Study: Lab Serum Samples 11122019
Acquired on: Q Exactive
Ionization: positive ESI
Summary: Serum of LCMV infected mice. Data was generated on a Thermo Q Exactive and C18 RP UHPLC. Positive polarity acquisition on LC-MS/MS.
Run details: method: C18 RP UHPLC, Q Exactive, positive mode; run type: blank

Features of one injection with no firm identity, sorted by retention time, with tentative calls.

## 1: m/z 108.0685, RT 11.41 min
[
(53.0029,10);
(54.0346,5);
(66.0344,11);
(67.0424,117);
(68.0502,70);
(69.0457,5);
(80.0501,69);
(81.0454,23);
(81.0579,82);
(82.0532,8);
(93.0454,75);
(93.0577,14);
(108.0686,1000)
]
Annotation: Losses from the precursor: HCN to 81.0579. By mass alone: 93.0454 C5H5N2+, 81.0454 C4H5N2+, 80.0501 C5H6N+, 68.0502 C4H6N+, 66.0344 C4H4N+. No confident formula. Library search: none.

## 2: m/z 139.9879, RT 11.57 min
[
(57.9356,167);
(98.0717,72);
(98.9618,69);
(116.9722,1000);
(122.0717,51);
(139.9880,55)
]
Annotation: Reads as nickel adduct ion (NiC4H6N2+).

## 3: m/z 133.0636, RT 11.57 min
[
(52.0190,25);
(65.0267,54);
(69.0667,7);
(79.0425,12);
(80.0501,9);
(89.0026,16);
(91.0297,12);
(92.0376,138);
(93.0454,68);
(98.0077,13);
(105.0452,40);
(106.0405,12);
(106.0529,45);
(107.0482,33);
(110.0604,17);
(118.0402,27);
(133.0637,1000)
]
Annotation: Losses from the precursor: HCN to 106.0529. By mass alone: 118.0402 C6H4N3+, 106.0405 C5H4N3+, 105.0452 C6H5N2+, 93.0454 C5H5N2+, 91.0297 C5H3N2+, 80.0501 C5H6N+. No confident formula. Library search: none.

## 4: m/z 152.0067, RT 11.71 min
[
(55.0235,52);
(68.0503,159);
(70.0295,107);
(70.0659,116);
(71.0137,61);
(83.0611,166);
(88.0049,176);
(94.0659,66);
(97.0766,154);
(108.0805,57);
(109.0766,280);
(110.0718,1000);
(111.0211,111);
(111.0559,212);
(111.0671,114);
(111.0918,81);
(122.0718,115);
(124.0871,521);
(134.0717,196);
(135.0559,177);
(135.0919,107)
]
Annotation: Ion formula probably C3H3N3NaO3+. May be an in-source fragment.

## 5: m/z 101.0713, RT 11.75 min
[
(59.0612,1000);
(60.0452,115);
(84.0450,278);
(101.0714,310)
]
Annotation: Ion formula probably C4H9N2O+.
Peak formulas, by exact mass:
m/z 101.0714 C4H9N2O+ (precursor)
m/z 84.0450 C4H6NO+ (loss of NH3)
m/z 60.0452 C2H6NO+ (loss of C2H3N)
m/z 59.0612 C2H7N2+ (loss of C2H2O)

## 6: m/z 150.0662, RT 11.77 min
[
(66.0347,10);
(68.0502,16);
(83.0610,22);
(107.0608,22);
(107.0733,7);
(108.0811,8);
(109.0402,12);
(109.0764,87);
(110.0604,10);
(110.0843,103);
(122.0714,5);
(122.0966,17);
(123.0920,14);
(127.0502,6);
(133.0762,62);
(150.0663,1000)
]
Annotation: Ion formula probably C7H8N3O+.

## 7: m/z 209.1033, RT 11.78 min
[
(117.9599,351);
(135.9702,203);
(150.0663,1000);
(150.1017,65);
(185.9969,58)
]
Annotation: Ion formula probably C9H13N4O2+. A better scan would help confirm this.
Peak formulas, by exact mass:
m/z 150.0663 C7H8N3O+ (loss of C2H5NO)

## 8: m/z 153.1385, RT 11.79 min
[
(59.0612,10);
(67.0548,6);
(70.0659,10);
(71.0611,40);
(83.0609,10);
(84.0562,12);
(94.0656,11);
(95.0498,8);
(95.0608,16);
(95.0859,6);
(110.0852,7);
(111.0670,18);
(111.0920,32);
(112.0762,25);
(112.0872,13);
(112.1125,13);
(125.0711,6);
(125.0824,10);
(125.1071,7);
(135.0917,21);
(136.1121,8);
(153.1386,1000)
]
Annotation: Ion formula probably C9H17N2+.
Peak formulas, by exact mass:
m/z 153.1386 C9H17N2+ (precursor)
m/z 136.1121 C9H14N+ (loss of NH3)
m/z 125.1071 C7H13N2+ (loss of C2H4)
m/z 112.1125 C7H14N+ (loss of C2H3N)
m/z 111.0920 C6H11N2+ (loss of C3H6)
m/z 95.0859 C7H11+ (loss of C2H6N2)
m/z 95.0608 C5H7N2+ (loss of C4H10)
m/z 94.0656 C6H8N+ (loss of C3H9N)
m/z 83.0609 C4H7N2+ (loss of C5H10)
m/z 71.0611 C3H7N2+ (loss of C6H10)
m/z 70.0659 C4H8N+ (loss of C5H9N)
m/z 67.0548 C5H7+ (loss of C4H10N2)
m/z 59.0612 C2H7N2+ (loss of C7H10)
